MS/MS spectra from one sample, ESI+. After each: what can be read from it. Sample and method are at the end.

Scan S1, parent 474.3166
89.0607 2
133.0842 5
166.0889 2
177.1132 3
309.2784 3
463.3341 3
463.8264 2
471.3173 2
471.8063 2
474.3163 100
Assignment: Unassigned. RT 7.6 min.

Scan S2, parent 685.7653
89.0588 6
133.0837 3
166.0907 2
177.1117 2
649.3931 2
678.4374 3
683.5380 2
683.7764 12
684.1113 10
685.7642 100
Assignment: Small ions: 89.0588 C4H9O2+. Often a marker: 89.0588 (polyethylene glycol unit); isomers are possible. RT 7.7 min.

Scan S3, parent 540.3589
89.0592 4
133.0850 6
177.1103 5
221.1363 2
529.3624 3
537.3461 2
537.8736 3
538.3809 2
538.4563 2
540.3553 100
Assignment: Tentative composition C28H52NaO8+. The selected precursor is its M+1 isotope peak. RT 7.5 min.

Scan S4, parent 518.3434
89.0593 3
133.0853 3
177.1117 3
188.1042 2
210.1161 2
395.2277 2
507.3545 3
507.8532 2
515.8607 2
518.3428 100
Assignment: Small ions: 89.0593 C4H9O2+. Often a marker: 89.0593 (polyethylene glycol unit); isomers are possible. RT 7.5 min.

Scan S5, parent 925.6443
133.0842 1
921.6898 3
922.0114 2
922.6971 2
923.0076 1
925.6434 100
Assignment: Tentative composition C46H94NaO16+. Another ion of the same compound would help confirm this. RT 7.6 min.

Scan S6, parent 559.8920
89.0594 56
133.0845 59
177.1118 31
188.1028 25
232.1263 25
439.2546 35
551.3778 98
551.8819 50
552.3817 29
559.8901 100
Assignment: Small ions: 89.0594 C4H9O2+. Often a marker: 89.0594 (polyethylene glycol unit); isomers are possible. RT 7.5 min.

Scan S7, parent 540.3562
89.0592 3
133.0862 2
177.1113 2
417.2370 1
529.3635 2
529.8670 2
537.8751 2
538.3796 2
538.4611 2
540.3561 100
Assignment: Small ions: 133.0862 C6H13O3+, 89.0592 C4H9O2+. Often a marker: 133.0862 (polyethylene glycol unit), 89.0592 (polyethylene glycol unit); isomers are possible. RT 7.5 min.

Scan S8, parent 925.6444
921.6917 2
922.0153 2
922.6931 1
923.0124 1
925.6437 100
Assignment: Tentative composition C46H94NaO16+. Another ion of the same compound would help confirm this. RT 7.6 min.

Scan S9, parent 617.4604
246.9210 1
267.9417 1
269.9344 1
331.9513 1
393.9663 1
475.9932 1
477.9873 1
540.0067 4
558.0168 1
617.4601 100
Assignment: Tentative composition C32H66NaO9+. Another ion of the same compound would help confirm this. RT 7.7 min.

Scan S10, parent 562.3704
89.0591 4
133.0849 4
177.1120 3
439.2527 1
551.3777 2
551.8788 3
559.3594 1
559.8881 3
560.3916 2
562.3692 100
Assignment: Small ions: 89.0591 C4H9O2+. Often a marker: 89.0591 (polyethylene glycol unit); isomers are possible. RT 7.5 min.

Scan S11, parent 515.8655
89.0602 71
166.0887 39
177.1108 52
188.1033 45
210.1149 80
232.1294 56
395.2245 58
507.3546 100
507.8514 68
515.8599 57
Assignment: Small ions: 89.0602 C4H9O2+. Often a marker: 89.0602 (polyethylene glycol unit); isomers are possible. RT 7.5 min.

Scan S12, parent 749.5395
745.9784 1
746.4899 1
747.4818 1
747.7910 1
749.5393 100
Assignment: Tentative composition C38H78NaO12+. Another ion of the same compound would help confirm this. RT 7.6 min.

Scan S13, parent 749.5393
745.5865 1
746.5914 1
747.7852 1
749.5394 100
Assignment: Tentative composition C38H78NaO12+. Another ion of the same compound would help confirm this. RT 7.6 min.

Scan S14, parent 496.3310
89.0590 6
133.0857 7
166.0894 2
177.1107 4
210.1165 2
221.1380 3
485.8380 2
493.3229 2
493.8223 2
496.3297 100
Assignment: Small ions: 133.0857 C6H13O3+, 89.0590 C4H9O2+. Often a marker: 133.0857 (polyethylene glycol unit), 89.0590 (polyethylene glycol unit); isomers are possible. RT 7.5 min.

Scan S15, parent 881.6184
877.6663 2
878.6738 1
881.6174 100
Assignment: Tentative composition C44H90NaO15+. Another ion of the same compound would help confirm this. RT 7.6 min.
